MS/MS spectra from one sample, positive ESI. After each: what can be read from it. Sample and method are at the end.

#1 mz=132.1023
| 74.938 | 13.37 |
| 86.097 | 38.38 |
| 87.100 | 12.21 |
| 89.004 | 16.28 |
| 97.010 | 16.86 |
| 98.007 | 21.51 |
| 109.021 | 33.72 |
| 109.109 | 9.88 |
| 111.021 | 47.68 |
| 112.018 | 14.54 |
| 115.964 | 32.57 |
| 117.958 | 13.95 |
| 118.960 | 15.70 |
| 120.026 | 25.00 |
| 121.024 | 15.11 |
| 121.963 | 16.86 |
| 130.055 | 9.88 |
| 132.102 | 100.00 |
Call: Ion formula C6H14NO2+; adduct and structure open. Some main peaks are unassigned, so the spectrum may be mixed. tR 13.0 min.

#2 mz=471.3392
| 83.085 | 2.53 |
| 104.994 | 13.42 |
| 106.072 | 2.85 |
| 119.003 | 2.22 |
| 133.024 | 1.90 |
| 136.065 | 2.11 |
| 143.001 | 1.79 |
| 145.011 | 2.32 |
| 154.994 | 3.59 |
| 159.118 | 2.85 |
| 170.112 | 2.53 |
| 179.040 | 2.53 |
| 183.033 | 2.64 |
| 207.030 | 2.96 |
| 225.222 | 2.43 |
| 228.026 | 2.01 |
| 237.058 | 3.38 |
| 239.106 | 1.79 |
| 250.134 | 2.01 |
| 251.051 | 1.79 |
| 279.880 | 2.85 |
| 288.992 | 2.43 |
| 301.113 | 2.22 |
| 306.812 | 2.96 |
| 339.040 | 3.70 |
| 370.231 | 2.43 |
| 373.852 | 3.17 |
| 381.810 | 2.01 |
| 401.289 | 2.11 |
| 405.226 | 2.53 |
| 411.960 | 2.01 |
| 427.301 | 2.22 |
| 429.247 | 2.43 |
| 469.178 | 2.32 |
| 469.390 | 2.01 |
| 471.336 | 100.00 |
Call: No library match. No confident formula. Fragments with one fitting formula: 159.118 C12H15+, 83.085 C6H11+. tR 13.1 min.

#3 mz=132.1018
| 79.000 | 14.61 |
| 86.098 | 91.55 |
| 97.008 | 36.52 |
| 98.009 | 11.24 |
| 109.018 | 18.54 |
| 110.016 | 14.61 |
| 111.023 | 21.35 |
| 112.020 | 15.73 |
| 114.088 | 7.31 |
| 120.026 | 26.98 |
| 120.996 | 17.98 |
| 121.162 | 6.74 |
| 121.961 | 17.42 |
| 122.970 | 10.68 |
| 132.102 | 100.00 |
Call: Ion formula C6H14NO2+; adduct and structure open. tR 13.1 min.

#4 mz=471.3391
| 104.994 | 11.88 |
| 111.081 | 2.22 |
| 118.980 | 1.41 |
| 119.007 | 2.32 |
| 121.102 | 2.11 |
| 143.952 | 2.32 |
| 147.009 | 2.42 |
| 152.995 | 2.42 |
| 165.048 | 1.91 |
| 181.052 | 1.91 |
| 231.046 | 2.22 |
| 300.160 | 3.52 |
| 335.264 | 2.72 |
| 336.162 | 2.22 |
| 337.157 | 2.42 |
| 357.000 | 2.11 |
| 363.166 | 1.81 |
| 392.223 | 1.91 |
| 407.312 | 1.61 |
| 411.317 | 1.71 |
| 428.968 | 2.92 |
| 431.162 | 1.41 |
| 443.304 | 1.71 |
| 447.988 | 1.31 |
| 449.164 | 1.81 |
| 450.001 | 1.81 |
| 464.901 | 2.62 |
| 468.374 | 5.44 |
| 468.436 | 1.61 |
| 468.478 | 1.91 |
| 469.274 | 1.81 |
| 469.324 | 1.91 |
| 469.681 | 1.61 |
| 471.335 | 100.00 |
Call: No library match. No confident formula. Mass differences fit C2H4O2 to 411.317. Fragments with one fitting formula: 121.102 C9H13+, 111.081 C7H11O+. tR 13.1 min.

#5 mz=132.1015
| 86.097 | 100.00 | [C5H12N+ (CH2O2 lost)]
| 97.008 | 6.77 |
| 100.013 | 7.86 |
| 111.022 | 29.27 |
| 112.018 | 9.22 |
| 113.011 | 9.22 |
| 116.971 | 10.03 |
| 121.967 | 5.69 |
| 132.102 | 56.35 | [precursor]
Call: [M+H]+ of C6H13NO2; a weak lead is Leucine, CC(C)CC(N)C(=O)O or something close to it. Likely class: Carboxylic acids and derivatives. This scan alone may not settle the call. tR 13.1 min.
Chance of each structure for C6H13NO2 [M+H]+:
- Leucine, CC(C)CC(N)C(=O)O, p=52%
- Isoleucine, CCC(C)C(N)C(=O)O, p=8%
- not listed, p=40%

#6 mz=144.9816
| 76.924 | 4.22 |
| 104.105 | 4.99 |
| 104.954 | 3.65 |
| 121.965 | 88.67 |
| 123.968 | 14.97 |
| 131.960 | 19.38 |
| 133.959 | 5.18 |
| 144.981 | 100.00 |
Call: Reads as inorganic or metal-containing ion. tR 13.3 min.

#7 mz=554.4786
| 76.039 | 13.11 | [C2H6NO2+]
| 79.056 | 3.99 |
| 81.070 | 11.95 | [C6H9+]
| 87.043 | 8.10 | [C4H7O2+]
| 95.003 | 3.99 |
| 112.077 | 3.99 |
| 115.964 | 4.88 |
| 121.102 | 9.38 | [C9H13+]
| 123.118 | 6.43 | [C9H15+]
| 219.209 | 7.58 | [C16H27+]
| 226.069 | 4.24 |
| 237.220 | 13.76 | [C16H29O+]
| 238.229 | 6.30 |
| 263.249 | 7.07 |
| 266.250 | 7.58 |
| 312.252 | 100.00 | [C18H34NO3+]
| 313.256 | 20.69 |
| 326.260 | 6.43 |
| 330.264 | 41.38 | [C18H36NO4+]
| 332.269 | 6.94 |
| 339.176 | 6.56 |
| 344.274 | 5.53 |
| 345.212 | 4.88 |
| 393.300 | 4.63 |
| 469.327 | 6.04 |
| 469.853 | 8.48 |
| 471.347 | 4.24 |
| 531.040 | 4.75 |
| 536.992 | 5.14 |
| 538.511 | 7.32 |
| 549.507 | 4.11 |
| 551.348 | 4.24 |
| 551.642 | 9.77 |
| 552.352 | 4.24 |
| 552.551 | 4.63 |
| 554.478 | 44.09 | [precursor]
Call: C33H64NO5+; most likely C33H63NO5 as [M+H]+. No structure assigned. tR 13.3 min.

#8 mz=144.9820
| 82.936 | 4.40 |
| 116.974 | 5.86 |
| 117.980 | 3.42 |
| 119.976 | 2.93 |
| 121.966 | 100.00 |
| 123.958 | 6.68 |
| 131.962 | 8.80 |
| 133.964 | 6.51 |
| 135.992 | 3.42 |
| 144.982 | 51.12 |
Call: Reads as inorganic or metal-containing ion. tR 13.3 min.

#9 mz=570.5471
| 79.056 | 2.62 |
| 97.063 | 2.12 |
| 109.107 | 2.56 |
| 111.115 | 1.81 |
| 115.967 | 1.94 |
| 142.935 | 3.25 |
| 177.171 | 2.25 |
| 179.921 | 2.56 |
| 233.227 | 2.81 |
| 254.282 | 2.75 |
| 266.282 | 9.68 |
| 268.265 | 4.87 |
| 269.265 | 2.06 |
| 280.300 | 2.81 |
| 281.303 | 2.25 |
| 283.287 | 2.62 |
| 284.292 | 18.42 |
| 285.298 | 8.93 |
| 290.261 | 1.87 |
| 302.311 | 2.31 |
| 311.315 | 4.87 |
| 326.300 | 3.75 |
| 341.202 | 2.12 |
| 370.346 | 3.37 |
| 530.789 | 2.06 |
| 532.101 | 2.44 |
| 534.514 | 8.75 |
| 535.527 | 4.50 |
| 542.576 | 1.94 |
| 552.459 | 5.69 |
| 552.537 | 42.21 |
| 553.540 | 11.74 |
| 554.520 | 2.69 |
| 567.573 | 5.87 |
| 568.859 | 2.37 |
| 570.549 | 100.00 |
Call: Likely the lipid Cer 35:0;O3 (C35H71NO4, [M+H]+). tR 13.3 min.

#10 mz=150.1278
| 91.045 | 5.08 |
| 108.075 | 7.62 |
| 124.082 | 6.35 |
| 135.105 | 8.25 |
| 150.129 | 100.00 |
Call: Ion formula C10H16N+; adduct and structure open. tR 13.4 min.

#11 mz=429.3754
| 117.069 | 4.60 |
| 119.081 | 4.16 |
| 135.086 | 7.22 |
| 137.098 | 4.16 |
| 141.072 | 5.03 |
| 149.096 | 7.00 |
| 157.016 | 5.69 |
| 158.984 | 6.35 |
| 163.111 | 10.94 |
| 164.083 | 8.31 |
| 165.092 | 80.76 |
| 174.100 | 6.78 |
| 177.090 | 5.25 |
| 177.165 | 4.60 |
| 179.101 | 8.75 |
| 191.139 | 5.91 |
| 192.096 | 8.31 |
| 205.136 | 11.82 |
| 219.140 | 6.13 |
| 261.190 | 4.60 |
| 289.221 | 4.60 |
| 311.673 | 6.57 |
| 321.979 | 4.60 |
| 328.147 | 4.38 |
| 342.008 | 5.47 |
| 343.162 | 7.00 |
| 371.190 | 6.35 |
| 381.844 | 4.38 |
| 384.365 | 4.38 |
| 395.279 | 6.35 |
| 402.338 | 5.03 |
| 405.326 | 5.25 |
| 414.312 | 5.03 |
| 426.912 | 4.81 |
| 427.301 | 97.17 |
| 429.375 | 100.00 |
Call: Ion formula C29H49O2+; adduct and structure open. This scan alone may not settle the call. tR 13.4 min.

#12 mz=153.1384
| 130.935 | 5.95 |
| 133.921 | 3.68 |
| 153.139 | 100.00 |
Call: Ion formula probably C9H17N2+. This scan alone may not settle the call. tR 13.4 min.

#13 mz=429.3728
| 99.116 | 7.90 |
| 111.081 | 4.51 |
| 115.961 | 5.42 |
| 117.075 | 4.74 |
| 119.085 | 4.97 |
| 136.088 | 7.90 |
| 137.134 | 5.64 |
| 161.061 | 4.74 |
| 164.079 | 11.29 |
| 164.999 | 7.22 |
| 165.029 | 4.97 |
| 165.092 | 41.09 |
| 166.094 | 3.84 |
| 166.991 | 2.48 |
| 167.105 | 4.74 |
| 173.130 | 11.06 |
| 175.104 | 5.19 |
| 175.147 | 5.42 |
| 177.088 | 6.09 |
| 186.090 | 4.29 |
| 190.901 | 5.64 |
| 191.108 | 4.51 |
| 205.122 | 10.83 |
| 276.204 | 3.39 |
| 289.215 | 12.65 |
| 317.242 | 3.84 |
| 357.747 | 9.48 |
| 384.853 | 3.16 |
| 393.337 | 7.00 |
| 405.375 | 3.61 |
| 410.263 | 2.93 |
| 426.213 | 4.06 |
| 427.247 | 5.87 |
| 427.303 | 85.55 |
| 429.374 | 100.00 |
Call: Ion formula probably C29H49O2+. tR 13.4 min.

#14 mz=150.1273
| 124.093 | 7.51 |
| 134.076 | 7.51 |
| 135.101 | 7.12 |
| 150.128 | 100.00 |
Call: Ion formula probably C10H16N+. tR 13.4 min.

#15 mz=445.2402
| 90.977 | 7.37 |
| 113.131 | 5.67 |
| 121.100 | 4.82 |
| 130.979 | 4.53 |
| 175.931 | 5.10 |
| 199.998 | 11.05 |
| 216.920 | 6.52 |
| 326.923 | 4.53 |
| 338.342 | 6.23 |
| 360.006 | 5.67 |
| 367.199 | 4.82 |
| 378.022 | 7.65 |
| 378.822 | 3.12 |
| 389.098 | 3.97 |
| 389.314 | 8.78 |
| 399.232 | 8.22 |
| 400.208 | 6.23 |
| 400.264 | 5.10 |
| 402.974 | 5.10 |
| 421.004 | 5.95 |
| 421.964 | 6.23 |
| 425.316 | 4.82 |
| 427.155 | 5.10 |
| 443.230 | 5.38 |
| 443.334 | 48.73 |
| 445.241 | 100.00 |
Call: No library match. No confident formula. Mass differences fit CH2O2 to 399.232. Fragments with one fitting formula: 113.131 C8H17+. tR 13.5 min.

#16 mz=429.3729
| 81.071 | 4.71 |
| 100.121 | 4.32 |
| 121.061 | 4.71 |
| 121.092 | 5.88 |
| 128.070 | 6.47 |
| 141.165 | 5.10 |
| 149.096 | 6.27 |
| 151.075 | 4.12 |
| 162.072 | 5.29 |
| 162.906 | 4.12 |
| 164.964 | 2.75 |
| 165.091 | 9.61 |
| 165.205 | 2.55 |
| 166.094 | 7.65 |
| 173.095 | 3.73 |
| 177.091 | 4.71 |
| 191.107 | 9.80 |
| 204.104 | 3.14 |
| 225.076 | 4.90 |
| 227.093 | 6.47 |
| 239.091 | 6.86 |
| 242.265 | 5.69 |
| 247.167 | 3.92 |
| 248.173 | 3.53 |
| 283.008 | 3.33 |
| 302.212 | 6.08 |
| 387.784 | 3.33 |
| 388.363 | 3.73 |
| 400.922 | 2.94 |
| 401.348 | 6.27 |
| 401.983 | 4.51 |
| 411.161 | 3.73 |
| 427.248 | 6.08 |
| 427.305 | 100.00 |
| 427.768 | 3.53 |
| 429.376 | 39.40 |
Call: Ion formula C29H49O2+; adduct and structure open. This scan alone may not settle the call. tR 13.5 min.

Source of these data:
Species: Mus musculus
MS platform: maXis
Preparation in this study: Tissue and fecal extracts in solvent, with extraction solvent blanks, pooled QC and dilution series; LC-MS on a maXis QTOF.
Run details: material: feces
Data set: CalTech murine model autism study
